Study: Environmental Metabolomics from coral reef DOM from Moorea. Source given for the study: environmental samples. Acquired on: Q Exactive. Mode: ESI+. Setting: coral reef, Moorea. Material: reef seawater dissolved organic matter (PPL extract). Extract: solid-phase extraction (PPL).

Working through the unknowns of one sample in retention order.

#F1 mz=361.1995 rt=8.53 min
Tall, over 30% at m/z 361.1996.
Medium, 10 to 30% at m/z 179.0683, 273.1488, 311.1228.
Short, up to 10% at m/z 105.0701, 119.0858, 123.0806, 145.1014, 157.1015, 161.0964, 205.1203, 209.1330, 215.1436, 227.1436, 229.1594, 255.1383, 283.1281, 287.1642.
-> Ion formula probably C19H30NaO5+. Another ion of the same compound would help confirm this.
Assigned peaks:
  105.0701 C8H9+
  119.0858 C9H11+
  123.0806 C8H11O+
  157.1015 C12H13+
  161.0964 C11H13O+
  179.0683 C8H12NaO3+
  205.1203 C11H18NaO2+
  209.1330 C16H17+
  215.1436 C15H19O+
  227.1436 C16H19O+
  229.1594 C16H21O+
  255.1383 C17H19O2+
  273.1488 C17H21O3+ (loss of C2H9NaO2)
  287.1642 C18H23O3+ (loss of CH7NaO2)
  361.1996 precursor

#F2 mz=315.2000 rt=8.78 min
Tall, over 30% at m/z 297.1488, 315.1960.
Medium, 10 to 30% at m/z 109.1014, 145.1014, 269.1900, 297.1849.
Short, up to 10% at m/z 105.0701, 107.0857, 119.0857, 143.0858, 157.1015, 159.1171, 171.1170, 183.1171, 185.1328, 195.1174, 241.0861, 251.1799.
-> Probably not a sample metabolite as such: calcium adduct ion, CaC16H34NCl+.

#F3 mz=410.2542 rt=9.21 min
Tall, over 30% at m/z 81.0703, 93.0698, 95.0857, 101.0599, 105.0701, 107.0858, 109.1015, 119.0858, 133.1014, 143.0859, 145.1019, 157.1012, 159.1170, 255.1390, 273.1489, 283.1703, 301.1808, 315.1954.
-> Likely formula C22H32O6 ([M+NH4]+, ion C22H36NO6+).
Assigned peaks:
  81.0703 C6H9+
  93.0698 C7H9+
  95.0857 C7H11+
  101.0599 C5H9O2+
  105.0701 C8H9+
  107.0858 C8H11+
  109.1015 C8H13+
  119.0858 C9H11+
  133.1014 C10H13+
  143.0859 C11H11+
  157.1012 C12H13+
  159.1170 C12H15+
  283.1703 C19H23O2+
  301.1808 C19H25O3+
  315.1954 C20H27O3+ (loss of C2H9NO3)

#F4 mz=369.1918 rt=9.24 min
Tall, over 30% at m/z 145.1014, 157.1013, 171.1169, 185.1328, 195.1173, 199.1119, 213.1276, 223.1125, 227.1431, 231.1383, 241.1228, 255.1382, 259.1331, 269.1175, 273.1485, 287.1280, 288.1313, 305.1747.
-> Mass differences fit CH2O2 + H2O to 305.1747. Formula candidates: C19H29O7+ (88% of fragment height). Assuming C19H29O7+: fragment formulas: 305.1747 C18H25O4+, 287.1280 C17H19O4+, 273.1485 C17H21O3+, 269.1175 C17H17O3+, 259.1331 C16H19O3+, 255.1382 C17H19O2+, 241.1228 C16H17O2+, 231.1383 C15H19O2+, 227.1431 C16H19O+, 223.1125 C16H15O+, 199.1119 C14H15O+, 195.1173 C15H15+, 185.1328 C14H17+, 171.1169 C13H15+, 157.1013 C12H13+.

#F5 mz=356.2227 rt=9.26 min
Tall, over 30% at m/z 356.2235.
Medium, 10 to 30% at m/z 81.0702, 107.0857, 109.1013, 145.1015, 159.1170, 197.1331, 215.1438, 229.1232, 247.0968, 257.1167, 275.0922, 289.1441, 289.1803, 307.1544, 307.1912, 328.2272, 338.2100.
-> Ion formula probably C22H30NO3+.
Assigned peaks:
  81.0702 C6H9+
  107.0857 C8H11+
  109.1013 C8H13+
  159.1170 C12H15+
  197.1331 C15H17+
  215.1438 C15H19O+
  229.1232 C15H17O2+
  257.1167 C16H17O3+ (loss of C6H13N)
  289.1803 C18H25O3+ (loss of C4H5N)
  328.2272 C21H30NO2+ (loss of CO)
  356.2235 precursor

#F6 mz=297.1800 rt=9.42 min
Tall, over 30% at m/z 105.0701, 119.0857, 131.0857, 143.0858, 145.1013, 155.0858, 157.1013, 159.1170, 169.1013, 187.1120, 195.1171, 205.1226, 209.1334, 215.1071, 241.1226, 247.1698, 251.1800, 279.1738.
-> Probably not a sample metabolite as such: calcium adduct ion, CaC15H31NS+.

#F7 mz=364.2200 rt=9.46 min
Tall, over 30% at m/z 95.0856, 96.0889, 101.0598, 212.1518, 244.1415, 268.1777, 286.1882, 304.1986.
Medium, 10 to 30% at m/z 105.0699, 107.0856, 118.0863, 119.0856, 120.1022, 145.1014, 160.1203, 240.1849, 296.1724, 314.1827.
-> Ion formula probably C21H31O5+. What was isolated is the M+1 isotope of that ion.

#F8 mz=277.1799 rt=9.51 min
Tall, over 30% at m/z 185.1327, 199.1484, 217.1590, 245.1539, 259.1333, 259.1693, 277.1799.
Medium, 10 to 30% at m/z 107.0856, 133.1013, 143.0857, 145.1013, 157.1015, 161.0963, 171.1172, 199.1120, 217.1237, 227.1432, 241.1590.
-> Composition C17H25O3+; not identified further.
Assigned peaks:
  107.0856 C8H11+
  133.1013 C10H13+
  143.0857 C11H11+
  157.1015 C12H13+
  161.0963 C11H13O+
  171.1172 C13H15+
  185.1327 C14H17+ (loss of C3H8O3)
  199.1120 C14H15O+ (loss of C3H10O2)
  199.1484 C15H19+ (loss of C2H6O3)
  217.1590 C15H21O+ (loss of C2H4O2)
  227.1432 C16H19O+ (loss of CH6O2)
  241.1590 C17H21O+ (loss of 2 H2O)
  245.1539 C16H21O2+ (loss of CH4O)
  259.1693 C17H23O2+ (loss of H2O)
  277.1799 precursor
